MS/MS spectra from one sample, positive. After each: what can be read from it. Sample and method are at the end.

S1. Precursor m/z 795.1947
m/z 167.0309 ... 130 [C6H8NaO4+] / 169.0465 ... 52 [C6H10NaO4+] / 203.0527 ... 81 [C6H12NaO6+] / 214.8881 ... 49 / 257.0382 ... 50 / 313.0880 ... 109 / 422.1510 ... 48 / 428.3993 ... 46 / 493.1519 ... 722 / 639.6240 ... 50 / 795.1943 ... 1000 [precursor].
Result: [M+Na]+ of C33H40O21; a weak lead is CC1OC(Oc2c(-c3ccc(O)c(O)c3)oc3cc(O)cc(O)c3c2=O)C(O)C(O)C1OC1OC(COC2OC(CO)C(O)C(O)C2O)C(O)C(O)C1O or something close to it. Class: Flavonoids. Confidence 0.52. RT 4.2 min.

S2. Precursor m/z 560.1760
m/z 70.0657 ... 1000 [C4H8N+] / 109.0284 ... 51 [C6H5O2+] / 110.0602 ... 42 [C6H8NO+] / 112.0759 ... 45 [C6H10NO+] / 127.0390 ... 85 [C6H7O3+] / 128.0707 ... 170 [C6H10NO2+] / 130.0862 ... 269 [C6H12NO2+] / 145.0495 ... 33 / 187.0596 ... 60 [C8H11O5+] / 238.1063 ... 57 / 256.1176 ... 246 [C12H18NO5+] / 274.1279 ... 622 [C12H20NO6+] / 287.0544 ... 279 [C15H11O6+] / 560.1750 ... 321 [precursor].
Result: Ion formula C27H30NO12+; adduct and structure open. A better scan would help confirm this. Confidence 0.91. RT 4.3 min.

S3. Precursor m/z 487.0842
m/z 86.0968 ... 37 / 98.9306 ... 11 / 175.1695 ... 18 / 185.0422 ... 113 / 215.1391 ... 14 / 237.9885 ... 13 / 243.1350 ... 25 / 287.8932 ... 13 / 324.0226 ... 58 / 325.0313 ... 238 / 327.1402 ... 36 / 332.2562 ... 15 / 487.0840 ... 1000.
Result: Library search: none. No formula scored well. Precursor loses C6H10O5 to 325.0313. By mass alone: 86.0968 C5H12N+. RT 4.6 min.

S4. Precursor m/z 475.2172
m/z 57.0342 ... 19 / 71.0497 ... 171 [C4H7O+] / 75.0450 ... 25 [C3H7O2+] / 83.0498 ... 56 [C5H7O+] / 85.0288 ... 504 [C4H5O2+] / 91.0547 ... 87 [C7H7+] / 111.0445 ... 43 [C6H7O2+] / 127.0394 ... 26 [C6H7O3+] / 129.0545 ... 292 [C6H9O3+] / 131.0855 ... 147 [C10H11+] / 145.0492 ... 36 [C6H9O4+] / 147.0649 ... 148 [C6H11O4+] / 149.0958 ... 303 [C10H13O+] / 163.0621 ... 16 / 259.1335 ... 34 [C16H19O3+] / 297.1307 ... 34 [C13H22NaO6+ loss of C7H14O5] / 475.2148 ... 1000 [precursor].
Result: C20H36NaO11+; most likely C20H36O11 as [M+Na]+. No structure assigned. This ion alone may not settle the call. Confidence 0.83. RT 4.2 min.

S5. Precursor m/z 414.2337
m/z 57.0342 ... 64 [C3H5O+] / 61.0291 ... 87 [C2H5O2+] / 69.0341 ... 116 [C4H5O+] / 73.0290 ... 593 [C3H5O2+] / 85.0288 ... 844 [C4H5O2+] / 87.0445 ... 27 / 91.0394 ... 69 [C3H7O3+] / 97.0287 ... 490 [C5H5O2+] / 99.0444 ... 33 / 103.0391 ... 28 / 109.0286 ... 58 [C6H5O2+] / 115.0391 ... 377 [C5H7O3+] / 127.0389 ... 459 [C6H7O3+] / 133.0494 ... 607 [C5H9O4+] / 145.0493 ... 1000 [C6H9O4+] / 150.0759 ... 55 [C5H12NO4+] / 163.0599 ... 343 [C6H11O5+] / 223.0597 ... 75 [C11H11O5+ loss of C6H25NO5] / 241.0702 ... 101 / 259.0808 ... 99 / 265.1640 ... 31 / 295.1019 ... 28.
Result: [M+NH4]+ of C17H32O10; a weak lead is hexyl 6-O-pentopyranosylhexopyranoside, CCCCCCOC1OC(COC2OCC(O)C(O)C2O)C(O)C(O)C1O or something close to it. Class: Fatty Acyls. Confidence 0.53. RT 4.5 min.
Chance of each structure for C17H32O10 [M+NH4]+: 0.42 hexyl 6-O-pentopyranosylhexopyranoside, CCCCCCOC1OC(COC2OCC(O)C(O)C2O)C(O)C(O)C1O; 0.09 1-Hexanol arabinosylglucoside, CCCCCCOC1OC(COC2OC(CO)C(O)C2O)C(O)C(O)C1O; 0.49 not listed

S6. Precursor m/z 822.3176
m/z 97.0285 ... 40 [C5H5O2+] / 109.0286 ... 27 / 121.0285 ... 1000 [C7H5O2+] / 127.0385 ... 51 [C6H7O3+] / 139.0391 ... 197 [C7H7O3+] / 203.1065 ... 32 / 219.1012 ... 463 [C13H15O3+] / 265.0699 ... 137 [C13H13O6+] / 283.0810 ... 399 [C13H15O7+] / 299.0742 ... 33 / 798.9898 ... 26.
Result: Ion formula probably C39H52NO18+. Confidence 0.51. RT 4.5 min.

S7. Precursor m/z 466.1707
m/z 81.0341 ... 24 / 85.0290 ... 32 / 97.0291 ... 27 / 109.0287 ... 62 [C6H5O2+] / 127.0394 ... 34 / 141.0551 ... 24 / 146.0599 ... 1000 [C9H8NO+] / 164.0704 ... 441 [C9H10NO2+] / 290.1019 ... 248 [C15H16NO5+ loss of C7H12O5] / 303.0484 ... 47 / 304.0533 ... 109 / 308.1121 ... 225 [C15H18NO6+ loss of C7H10O4] / 448.1598 ... 606 [C22H26NO9+ loss of H2O] / 466.1703 ... 216 [precursor].
Result: Ion formula probably C22H28NO10+. This ion alone may not settle the call. Confidence 0.52. RT 4.2 min.

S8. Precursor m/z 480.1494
m/z 81.0339 ... 51 [C5H5O+] / 85.0288 ... 28 / 97.0287 ... 66 [C5H5O2+] / 109.0287 ... 78 [C6H5O2+] / 127.0390 ... 56 [C6H7O3+] / 146.0598 ... 1000 [C9H8NO+] / 164.0703 ... 707 [C9H10NO2+] / 182.0807 ... 46 [C9H12NO3+] / 290.1018 ... 418 [C15H16NO5+ loss of C7H10O6] / 308.1123 ... 505 [C15H18NO6+ loss of C7H8O5] / 326.1236 ... 52 [C15H20NO7+ loss of C7H6O4] / 444.1298 ... 42 [C22H22NO9+ loss of 2 H2O] / 462.1390 ... 202 [C22H24NO10+ loss of H2O] / 480.1476 ... 112 [precursor].
Result: C22H26NO11+; most likely C22H25NO11 as [M+H]+. No structure assigned. Confidence 0.77. RT 4.4 min.

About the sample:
Organism or sample type: Stapelia
Acquired on: Orbitrap Fusion
Setting: botanical garden, adult live plants
Material: flower
Title: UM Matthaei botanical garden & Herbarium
Tags: Plant peptides
